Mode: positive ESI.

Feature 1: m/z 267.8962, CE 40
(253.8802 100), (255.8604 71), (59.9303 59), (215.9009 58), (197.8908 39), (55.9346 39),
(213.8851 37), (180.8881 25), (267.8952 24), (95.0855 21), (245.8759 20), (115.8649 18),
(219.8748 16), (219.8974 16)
Likely inorganic or metal-containing ion. Estimated probability 0.65. Retention time: 778 s.

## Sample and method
Species: Homo sapiens
Mass spectrometer: Thermo Q Exactive HF-X Orbitrap
Material: monocytes (cultured cells)
Method: reversed phase C18, positive mode
Treatment: beta-glucan
Run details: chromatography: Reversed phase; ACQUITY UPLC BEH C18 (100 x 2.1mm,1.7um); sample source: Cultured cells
Study: Lactate activates trained immunity by fueling the tricarboxylic acid cycle and regulating histone lactylation
